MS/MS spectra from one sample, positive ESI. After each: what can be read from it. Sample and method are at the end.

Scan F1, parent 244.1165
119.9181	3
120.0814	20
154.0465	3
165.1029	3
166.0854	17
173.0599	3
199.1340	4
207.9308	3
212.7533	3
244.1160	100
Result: Best ion formula, uncertain: C11H18NO5+. A better scan would help confirm this. Retention time: 0.7 min.
Peaks:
- 244.1160 C11H18NO5+ precursor
- 173.0599 C11H9O2+
- 166.0854 C9H12NO2+
- 120.0814 C8H10N+

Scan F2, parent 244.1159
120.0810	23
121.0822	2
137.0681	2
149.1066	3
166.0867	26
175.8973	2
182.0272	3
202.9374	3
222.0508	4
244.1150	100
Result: Fragments with one fitting formula: 149.1066 C9H13N2+, 120.0810 C8H10N+. Possible markers: 120.0810 (phenylalanine immonium). Retention time: 0.7 min.

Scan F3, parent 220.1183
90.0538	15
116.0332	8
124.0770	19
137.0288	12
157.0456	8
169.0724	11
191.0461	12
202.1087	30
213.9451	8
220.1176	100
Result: Best ion formula, uncertain: C9H18NO5+. Retention time: 0.8 min.

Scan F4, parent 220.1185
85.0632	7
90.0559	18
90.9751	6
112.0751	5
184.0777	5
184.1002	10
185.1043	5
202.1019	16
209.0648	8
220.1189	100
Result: Likely formula C9H17NO5 ([M+H]+, ion C9H18NO5+). Retention time: 0.8 min.

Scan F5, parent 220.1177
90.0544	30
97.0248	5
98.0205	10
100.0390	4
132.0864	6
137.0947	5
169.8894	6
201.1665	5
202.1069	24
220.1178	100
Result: Likely formula C9H17NO5 ([M+H]+, ion C9H18NO5+). Retention time: 0.9 min.
Peaks:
- 220.1178 C9H18NO5+ precursor
- 202.1069 C9H16NO4+
- 100.0390 C4H6NO2+
- 90.0544 C3H8NO2+
Candidates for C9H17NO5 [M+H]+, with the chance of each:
- 43% pantothenic acid, CC(C)(CO)C(O)C(=O)NCCC(=O)O
- 57% other

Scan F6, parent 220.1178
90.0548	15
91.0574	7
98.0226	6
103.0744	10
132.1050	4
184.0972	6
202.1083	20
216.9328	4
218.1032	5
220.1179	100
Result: The ion is C9H18NO5+. Retention time: 0.9 min.

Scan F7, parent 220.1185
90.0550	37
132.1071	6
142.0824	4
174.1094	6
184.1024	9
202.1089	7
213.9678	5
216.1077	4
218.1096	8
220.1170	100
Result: Tentatively pantothenic acid, CC(C)(CO)C(O)C(=O)NCCC(=O)O (C9H17NO5, [M+H]+). Retention time: 0.9 min.

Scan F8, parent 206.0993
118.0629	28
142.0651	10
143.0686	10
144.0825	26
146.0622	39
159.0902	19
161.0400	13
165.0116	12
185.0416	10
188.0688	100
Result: Losses from the precursor: C2H7N to 161.0400. Retention time: 1.4 min.

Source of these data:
Species: Homo sapiens
Acquired on: maXis impact HD
This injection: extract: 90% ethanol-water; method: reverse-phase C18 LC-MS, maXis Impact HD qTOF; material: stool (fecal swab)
Dataset: American Gut Phase 1 - Metabolomics
Repository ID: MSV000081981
